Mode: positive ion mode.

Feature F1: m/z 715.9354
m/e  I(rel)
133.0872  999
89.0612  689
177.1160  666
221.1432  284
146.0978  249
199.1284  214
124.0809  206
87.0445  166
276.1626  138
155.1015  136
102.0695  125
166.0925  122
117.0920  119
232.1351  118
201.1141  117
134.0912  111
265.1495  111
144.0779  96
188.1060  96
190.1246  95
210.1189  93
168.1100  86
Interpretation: Low-mass fragments fit 117.0920 C6H13O2+, 87.0445 C4H7O2+. RT 4.2 min.

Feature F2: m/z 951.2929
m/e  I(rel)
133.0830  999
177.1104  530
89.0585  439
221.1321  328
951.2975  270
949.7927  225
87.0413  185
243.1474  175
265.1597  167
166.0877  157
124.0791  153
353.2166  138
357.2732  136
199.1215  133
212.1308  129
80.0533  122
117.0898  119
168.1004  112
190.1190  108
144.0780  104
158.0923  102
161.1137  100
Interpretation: Low-mass fragments fit 89.0585 C4H9O2+. Commonly read as 89.0585 (polyethylene glycol unit), though other structures fit. RT 4.3 min.

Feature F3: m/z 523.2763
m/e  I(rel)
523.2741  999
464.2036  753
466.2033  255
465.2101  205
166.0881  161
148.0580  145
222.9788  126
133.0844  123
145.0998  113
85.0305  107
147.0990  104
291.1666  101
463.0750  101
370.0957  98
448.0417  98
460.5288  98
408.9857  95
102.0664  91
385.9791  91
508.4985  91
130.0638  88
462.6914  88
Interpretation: Precursor loses C3H9N to 464.2036. RT 5.0 min.

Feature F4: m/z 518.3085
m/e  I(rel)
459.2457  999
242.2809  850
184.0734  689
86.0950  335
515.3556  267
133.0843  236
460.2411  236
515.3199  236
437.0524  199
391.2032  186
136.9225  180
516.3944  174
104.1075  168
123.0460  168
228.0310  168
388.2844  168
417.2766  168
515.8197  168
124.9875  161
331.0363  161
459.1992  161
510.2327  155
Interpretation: Low-mass fragments fit 104.1075 C5H14NO+. Commonly read as 104.1075 (choline), though other structures fit. RT 6.1 min.

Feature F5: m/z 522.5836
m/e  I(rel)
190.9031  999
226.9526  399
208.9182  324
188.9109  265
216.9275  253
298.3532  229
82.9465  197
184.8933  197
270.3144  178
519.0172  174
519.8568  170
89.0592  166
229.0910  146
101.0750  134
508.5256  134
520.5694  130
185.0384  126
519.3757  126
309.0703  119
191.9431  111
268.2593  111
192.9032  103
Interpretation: Low-mass fragments fit 89.0592 C4H9O2+. Commonly read as 89.0592 (polyethylene glycol unit), though other structures fit. RT 9.1 min.

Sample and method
Sample origin: Homo sapiens
MS platform: impact
Preparation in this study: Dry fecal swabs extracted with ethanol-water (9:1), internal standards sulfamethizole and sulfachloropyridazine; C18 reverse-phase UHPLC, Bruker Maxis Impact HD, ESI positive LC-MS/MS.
Extract: ethanol-water (9:1)
Method: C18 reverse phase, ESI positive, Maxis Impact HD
Time: day 2
Clinical group: healthy
Material: feces
Data set: Malawi Legume Study
